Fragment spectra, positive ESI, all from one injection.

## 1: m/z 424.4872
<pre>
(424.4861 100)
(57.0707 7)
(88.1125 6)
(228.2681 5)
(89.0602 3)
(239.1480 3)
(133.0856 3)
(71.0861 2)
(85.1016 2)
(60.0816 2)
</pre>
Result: Best ion formula, uncertain: C29H62N+. The call may need more than this one scan. (p = 0.54). Eluted at 17.0 min. Energy setting: 40.
Possible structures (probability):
0.07 N-methyl-N-tetradecyltetradecan-1-amine, CCCCCCCCCCCCCCN(C)CCCCCCCCCCCCCC as [M+H]+
0.03 butyl-didodecyl-methylazanium, CCCCCCCCCCCC[N+](C)(CCCC)CCCCCCCCCCCC as [M]+
0.90 none of these
Peak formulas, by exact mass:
57.0707 = C4H9+
60.0816 = C3H10N+
71.0861 = C5H11+
85.1016 = C6H13+
88.1125 = C5H14N+
228.2681 = C15H34N+ (loss of C14H28)
424.4861 = C29H62N+ (precursor)

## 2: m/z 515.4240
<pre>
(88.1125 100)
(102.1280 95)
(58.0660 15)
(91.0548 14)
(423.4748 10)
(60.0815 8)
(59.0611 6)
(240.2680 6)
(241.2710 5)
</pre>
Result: Low-mass fragments fit 102.1280 C6H16N+, 91.0548 C7H7+, 88.1125 C5H14N+, 60.0815 C3H10N+, 59.0611 C2H7N2+, 58.0660 C3H8N+. Tentative formulas, best first: C29H59N2O3S+ (75% of fragment height). Eluted at 17.4 min. Energy setting: 40.

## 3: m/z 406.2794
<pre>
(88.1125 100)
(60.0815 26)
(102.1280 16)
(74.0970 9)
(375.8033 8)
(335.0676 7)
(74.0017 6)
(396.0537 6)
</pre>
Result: Low-mass fragments fit 102.1280 C6H16N+, 88.1125 C5H14N+, 74.0970 C4H12N+, 60.0815 C3H10N+. Tentative formulas, best first: C20H40NO7+ (68% of fragment height). Eluted at 17.1 min. Energy setting: 40.

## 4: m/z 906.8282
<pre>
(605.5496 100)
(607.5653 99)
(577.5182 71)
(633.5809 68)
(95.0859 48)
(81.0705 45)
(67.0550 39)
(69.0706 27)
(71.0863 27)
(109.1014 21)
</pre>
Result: Best ion formula, uncertain: C57H110NO6+. The spectrum may be mixed. Eluted at 16.9 min. Energy setting: 40.

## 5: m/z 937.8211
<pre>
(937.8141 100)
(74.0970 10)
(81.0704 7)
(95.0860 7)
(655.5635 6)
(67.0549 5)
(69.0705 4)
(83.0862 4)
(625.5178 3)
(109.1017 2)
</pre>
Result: Low-mass fragments fit 109.1017 C8H13+, 95.0860 C7H11+, 83.0862 C6H11+, 81.0704 C6H9+, 74.0970 C4H12N+, 69.0705 C5H9+, 67.0549 C5H7+. Eluted at 16.9 min. Energy setting: 40.

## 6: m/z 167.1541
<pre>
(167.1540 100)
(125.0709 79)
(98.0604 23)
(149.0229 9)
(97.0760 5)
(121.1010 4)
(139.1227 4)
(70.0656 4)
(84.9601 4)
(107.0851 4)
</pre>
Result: Best ion formula, uncertain: C10H19N2+. The spectrum may be mixed. Eluted at 17.0 min. Energy setting: 40.

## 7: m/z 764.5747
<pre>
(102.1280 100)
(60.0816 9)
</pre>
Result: Low-mass fragments fit 102.1280 C6H16N+, 60.0816 C3H10N+. Eluted at 17.2 min. Energy setting: 40.

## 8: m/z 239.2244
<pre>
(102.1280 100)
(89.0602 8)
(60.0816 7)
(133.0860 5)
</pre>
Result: Low-mass fragments fit 102.1280 C6H16N+, 60.0816 C3H10N+. Eluted at 17.3 min. Energy setting: 40.

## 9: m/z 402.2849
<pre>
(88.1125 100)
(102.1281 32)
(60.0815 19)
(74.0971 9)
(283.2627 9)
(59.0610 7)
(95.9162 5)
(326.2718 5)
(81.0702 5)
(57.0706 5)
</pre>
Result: Best ion formula, uncertain: C21H40NO6+. (p = 0.72) The spectrum may be mixed. Eluted at 17.4 min. Energy setting: 40.
Peak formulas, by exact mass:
57.0706 = C4H9+
60.0815 = C3H10N+
74.0971 = C4H12N+
81.0702 = C6H9+
88.1125 = C5H14N+
102.1281 = C6H16N+
283.2627 = C18H35O2+ (loss of C3H5NO4)
326.2718 = C19H36NO3+ (loss of C2H4O3)

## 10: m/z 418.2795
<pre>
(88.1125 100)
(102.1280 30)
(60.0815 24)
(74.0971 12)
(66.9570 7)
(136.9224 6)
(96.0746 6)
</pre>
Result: Best ion formula, uncertain: C21H40NO7+. (p = 0.52). Eluted at 17.3 min. Energy setting: 40.
Peak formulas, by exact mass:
60.0815 = C3H10N+
74.0971 = C4H12N+
88.1125 = C5H14N+
102.1280 = C6H16N+

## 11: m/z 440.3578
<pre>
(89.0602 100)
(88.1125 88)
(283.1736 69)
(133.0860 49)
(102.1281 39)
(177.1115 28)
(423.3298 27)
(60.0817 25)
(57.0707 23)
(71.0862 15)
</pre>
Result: Best ion formula, uncertain: C22H50NO7+. Likely class: Organooxygen compounds. (p = 0.87). Eluted at 17.0 min. Energy setting: 40.
Peak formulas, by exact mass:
57.0707 = C4H9+
71.0862 = C5H11+
89.0602 = C4H9O2+
133.0860 = C6H13O3+
177.1115 = C8H17O4+

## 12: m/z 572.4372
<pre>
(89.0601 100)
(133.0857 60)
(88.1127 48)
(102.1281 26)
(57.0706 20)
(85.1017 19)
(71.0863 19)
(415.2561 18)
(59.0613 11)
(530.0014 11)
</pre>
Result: The ion is C28H62NO10+. A better scan would help confirm this. (p = 0.98). Eluted at 17.4 min. Energy setting: 40.
Peak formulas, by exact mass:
57.0706 = C4H9+
71.0863 = C5H11+
85.1017 = C6H13+
89.0601 = C4H9O2+
133.0857 = C6H13O3+
415.2561 = C18H39O10+ (loss of C10H23N)

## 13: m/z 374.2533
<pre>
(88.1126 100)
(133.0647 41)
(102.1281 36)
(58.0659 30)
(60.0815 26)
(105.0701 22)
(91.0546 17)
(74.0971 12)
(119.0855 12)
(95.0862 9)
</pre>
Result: Best ion formula, uncertain: C19H36NO6+. (p = 0.73) The spectrum may be mixed. Eluted at 17.4 min. Energy setting: 40.
Peak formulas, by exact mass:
58.0659 = C3H8N+
60.0815 = C3H10N+
74.0971 = C4H12N+
88.1126 = C5H14N+
91.0546 = C7H7+
95.0862 = C7H11+
102.1281 = C6H16N+
105.0701 = C8H9+
119.0855 = C9H11+
133.0647 = C9H9O+

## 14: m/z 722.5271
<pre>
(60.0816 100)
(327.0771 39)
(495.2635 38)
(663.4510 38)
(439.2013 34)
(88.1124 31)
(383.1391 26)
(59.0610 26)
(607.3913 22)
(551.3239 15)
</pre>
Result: Low-mass fragments fit 88.1124 C5H14N+, 60.0816 C3H10N+, 59.0610 C2H7N2+. Eluted at 17.4 min. Energy setting: 40.

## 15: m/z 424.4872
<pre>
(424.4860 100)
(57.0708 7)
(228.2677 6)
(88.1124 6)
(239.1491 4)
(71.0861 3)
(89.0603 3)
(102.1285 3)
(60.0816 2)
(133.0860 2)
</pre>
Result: Low-mass fragments fit 102.1285 C6H16N+, 89.0603 C4H9O2+, 88.1124 C5H14N+, 71.0861 C5H11+, 60.0816 C3H10N+, 57.0708 C4H9+. Often a marker: 89.0603 (polyethylene glycol unit); isomers are possible. Eluted at 17.3 min. Energy setting: 40.

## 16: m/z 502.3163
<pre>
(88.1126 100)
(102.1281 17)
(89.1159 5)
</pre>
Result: Low-mass fragments fit 102.1281 C6H16N+, 88.1126 C5H14N+. Tentative formulas, best first: C29H44NO6+ (78% of fragment height). The spectrum may be mixed. Eluted at 17.0 min. Energy setting: 40.

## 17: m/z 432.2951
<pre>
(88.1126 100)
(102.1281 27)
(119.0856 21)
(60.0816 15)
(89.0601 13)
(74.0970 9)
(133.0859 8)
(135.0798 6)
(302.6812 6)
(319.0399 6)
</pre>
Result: Tentative formulas, best first: C22H42NO7+ (70% of fragment height). Assuming C22H42NO7+: fragments: 135.0798 C9H11O+, 133.0859 C6H13O3+, 119.0856 C9H11+, 102.1281 C6H16N+, 89.0601 C4H9O2+, 88.1126 C5H14N+, 74.0970 C4H12N+, 60.0816 C3H10N+. The spectrum may be mixed. Eluted at 17.0 min. Energy setting: 40.

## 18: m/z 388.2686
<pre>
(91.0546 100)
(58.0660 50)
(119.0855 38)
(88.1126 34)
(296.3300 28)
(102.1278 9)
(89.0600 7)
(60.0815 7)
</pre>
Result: Tentative formulas, best first: C20H38NO6+ (82% of fragment height). Assuming C20H38NO6+: fragments: 119.0855 C9H11+, 102.1278 C6H16N+, 91.0546 C7H7+, 89.0600 C4H9O2+, 88.1126 C5H14N+, 60.0815 C3H10N+, 58.0660 C3H8N+. The spectrum may be mixed. Eluted at 17.1 min. Energy setting: 40.

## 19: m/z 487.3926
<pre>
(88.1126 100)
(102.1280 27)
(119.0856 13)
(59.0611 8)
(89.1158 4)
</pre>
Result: Tentative formulas, best first: C27H55N2O3S+ (86% of fragment height). If right, neutral C27H54N2O3S, [M+H]+. Assuming C27H55N2O3S+: assigned ions: 119.0856 C9H11+, 102.1280 C6H16N+, 88.1126 C5H14N+, 59.0611 C2H7N2+. Eluted at 17.3 min. Energy setting: 40.

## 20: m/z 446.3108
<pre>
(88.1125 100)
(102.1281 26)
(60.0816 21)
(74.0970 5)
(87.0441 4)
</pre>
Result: Tentative formulas, best first: C23H44NO7+ (100% of fragment height). Assuming C23H44NO7+: fragment formulas: 102.1281 C6H16N+, 88.1125 C5H14N+, 87.0441 C4H7O2+, 74.0970 C4H12N+, 60.0816 C3H10N+. Eluted at 17.4 min. Energy setting: 40.

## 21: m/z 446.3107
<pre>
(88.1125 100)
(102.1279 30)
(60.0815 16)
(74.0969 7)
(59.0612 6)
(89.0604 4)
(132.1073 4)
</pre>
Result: Tentative formulas, best first: C23H44NO7+ (82% of fragment height). Assuming C23H44NO7+: main product ions: 102.1279 C6H16N+, 89.0604 C4H9O2+, 88.1125 C5H14N+, 74.0969 C4H12N+, 60.0815 C3H10N+. Eluted at 17.1 min. Energy setting: 40.

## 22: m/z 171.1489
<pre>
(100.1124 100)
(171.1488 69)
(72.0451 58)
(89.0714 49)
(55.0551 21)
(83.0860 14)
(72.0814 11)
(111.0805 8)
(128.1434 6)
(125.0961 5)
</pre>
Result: Likely formula C9H18N2O ([M+H]+, ion C9H19N2O+). (p = 0.89). Eluted at 17.0 min. Energy setting: 40.
Peak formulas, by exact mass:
55.0551 = C4H7+ (loss of C5H12N2O)
72.0451 = C3H6NO+ (loss of C6H13N)
72.0814 = C4H10N+ (loss of C5H9NO)
83.0860 = C6H11+ (loss of C3H8N2O)
89.0714 = C3H9N2O+ (loss of C6H10)
100.1124 = C6H14N+ (loss of C3H5NO)
111.0805 = C7H11O+ (loss of C2H8N2)
125.0961 = C8H13O+ (loss of CH6N2)
128.1434 = C8H18N+ (loss of HNCO)
171.1488 = C9H19N2O+ (precursor)

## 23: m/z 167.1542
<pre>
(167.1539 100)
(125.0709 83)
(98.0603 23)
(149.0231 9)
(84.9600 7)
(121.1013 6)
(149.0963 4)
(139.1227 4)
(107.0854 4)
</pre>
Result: Best ion formula, uncertain: C10H19N2+. The spectrum may be mixed. Eluted at 17.3 min. Energy setting: 40.

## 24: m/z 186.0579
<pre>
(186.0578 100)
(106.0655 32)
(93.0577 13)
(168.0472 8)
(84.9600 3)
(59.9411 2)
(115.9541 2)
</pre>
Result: Best ion formula, uncertain: C8H12NO2S+. The call may need more than this one scan. (p = 0.65). Eluted at 16.9 min. Energy setting: 40.
Peak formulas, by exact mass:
93.0577 = C6H7N+•
106.0655 = C7H8N+ (loss of CH4O2S)
168.0472 = C8H10NOS+ (loss of H2O)
186.0578 = C8H12NO2S+ (precursor)

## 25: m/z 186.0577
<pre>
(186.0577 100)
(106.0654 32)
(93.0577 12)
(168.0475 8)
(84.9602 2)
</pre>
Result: Best ion formula, uncertain: C8H12NO2S+. The call may need more than this one scan. (p = 0.84). Eluted at 17.1 min. Energy setting: 40.
Peak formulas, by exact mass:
93.0577 = C6H7N+•
106.0654 = C7H8N+ (loss of CH4O2S)
168.0475 = C8H10NOS+ (loss of H2O)
186.0577 = C8H12NO2S+ (precursor)

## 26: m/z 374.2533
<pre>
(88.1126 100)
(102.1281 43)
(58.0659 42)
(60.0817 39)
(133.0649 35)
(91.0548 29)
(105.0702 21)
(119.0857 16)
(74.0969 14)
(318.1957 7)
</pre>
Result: Best ion formula, uncertain: C19H36NO6+. (p = 0.73) The spectrum may be mixed. Eluted at 17.2 min. Energy setting: 40.
Peak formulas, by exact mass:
58.0659 = C3H8N+
60.0817 = C3H10N+
74.0969 = C4H12N+
88.1126 = C5H14N+
91.0548 = C7H7+
102.1281 = C6H16N+
105.0702 = C8H9+
119.0857 = C9H11+
133.0649 = C9H9O+

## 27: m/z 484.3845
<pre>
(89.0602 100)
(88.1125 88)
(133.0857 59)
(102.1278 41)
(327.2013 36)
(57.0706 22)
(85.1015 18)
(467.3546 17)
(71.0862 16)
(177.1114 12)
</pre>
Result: Best ion formula, uncertain: C24H54NO8+. Likely class: Organooxygen compounds. (p = 0.85). Eluted at 17.3 min. Energy setting: 40.
Peak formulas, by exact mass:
57.0706 = C4H9+
71.0862 = C5H11+
85.1015 = C6H13+
89.0602 = C4H9O2+
133.0857 = C6H13O3+
327.2013 = C14H31O8+ (loss of C10H23N)

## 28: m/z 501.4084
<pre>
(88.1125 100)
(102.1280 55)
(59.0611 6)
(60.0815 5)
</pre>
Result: Best ion formula, uncertain: C24H57N2O8+. Another ion of the same compound would help confirm this. (p = 0.63). Eluted at 17.3 min. Energy setting: 40.
Peak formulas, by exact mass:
59.0611 = C2H7N2+
60.0815 = C3H10N+
88.1125 = C5H14N+
102.1280 = C6H16N+

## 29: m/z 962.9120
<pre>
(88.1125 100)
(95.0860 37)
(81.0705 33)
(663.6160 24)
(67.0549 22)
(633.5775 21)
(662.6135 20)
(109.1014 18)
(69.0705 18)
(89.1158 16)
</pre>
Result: Best ion formula, uncertain: C61H120NO6+. A better scan would help confirm this. (p = 0.76). Eluted at 17.0 min. Energy setting: 40.
Peak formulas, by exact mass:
67.0549 = C5H7+
69.0705 = C5H9+
81.0705 = C6H9+
95.0860 = C7H11+
109.1014 = C8H13+
662.6135 = C42H80NO4+

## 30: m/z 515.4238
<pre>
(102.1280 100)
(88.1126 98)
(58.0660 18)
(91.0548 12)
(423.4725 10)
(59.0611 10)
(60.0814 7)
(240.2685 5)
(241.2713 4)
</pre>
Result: Low-mass fragments fit 102.1280 C6H16N+, 91.0548 C7H7+, 88.1126 C5H14N+, 60.0814 C3H10N+, 59.0611 C2H7N2+, 58.0660 C3H8N+. Tentative formulas, best first: C29H59N2O3S+ (76% of fragment height). Eluted at 16.8 min. Energy setting: 40.

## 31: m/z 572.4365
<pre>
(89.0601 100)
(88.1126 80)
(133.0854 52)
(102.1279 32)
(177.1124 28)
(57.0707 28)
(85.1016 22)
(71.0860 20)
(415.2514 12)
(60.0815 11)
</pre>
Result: The ion is C28H62NO10+. A better scan would help confirm this. (p = 0.98). Eluted at 17.1 min. Energy setting: 40.
Peak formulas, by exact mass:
57.0707 = C4H9+
71.0860 = C5H11+
85.1016 = C6H13+
89.0601 = C4H9O2+
133.0854 = C6H13O3+
177.1124 = C8H17O4+

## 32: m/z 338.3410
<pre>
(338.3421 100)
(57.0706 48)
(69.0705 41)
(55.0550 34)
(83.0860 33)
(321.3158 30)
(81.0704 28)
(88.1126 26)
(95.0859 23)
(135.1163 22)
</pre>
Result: Probably FA 22:1 amide, C22H43NO, as [M+H]+. (p = 0.76). Eluted at 17.5 min. Energy setting: 40.
Peak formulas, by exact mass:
55.0550 = C4H7+
57.0706 = C4H9+
69.0705 = C5H9+
81.0704 = C6H9+
83.0860 = C6H11+
88.1126 = C5H14N+
95.0859 = C7H11+
135.1163 = C10H15+
321.3158 = C22H41O+ (loss of NH3)
338.3421 = C22H44NO+ (precursor)

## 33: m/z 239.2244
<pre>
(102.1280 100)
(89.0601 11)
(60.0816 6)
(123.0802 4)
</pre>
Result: Low-mass fragments fit 102.1280 C6H16N+, 60.0816 C3H10N+. Eluted at 17.1 min. Energy setting: 40.

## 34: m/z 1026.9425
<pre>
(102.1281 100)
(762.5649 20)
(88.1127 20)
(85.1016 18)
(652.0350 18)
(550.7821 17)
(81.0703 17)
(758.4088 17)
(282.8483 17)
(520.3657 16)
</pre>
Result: The ion is C66H124NO6+. Likely class: Glycerolipids. A better scan would help confirm this. (p = 0.96). Eluted at 17.0 min. Energy setting: 40.
Peak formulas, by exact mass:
81.0703 = C6H9+
85.1016 = C6H13+

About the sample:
Sample origin: Mus musculus
MS platform: Thermo Q Exactive Plus Orbitrap
Study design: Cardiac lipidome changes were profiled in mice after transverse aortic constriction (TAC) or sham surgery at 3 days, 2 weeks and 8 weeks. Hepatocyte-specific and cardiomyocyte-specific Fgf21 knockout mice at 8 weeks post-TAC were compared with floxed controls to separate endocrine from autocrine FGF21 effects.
Method: positive ion mode, reversed phase C18
Treatment: transverse aortic constriction
Time: 3 days post-surgery
Genotype: Fgf21 floxed control (wild type)
Material: heart
Project: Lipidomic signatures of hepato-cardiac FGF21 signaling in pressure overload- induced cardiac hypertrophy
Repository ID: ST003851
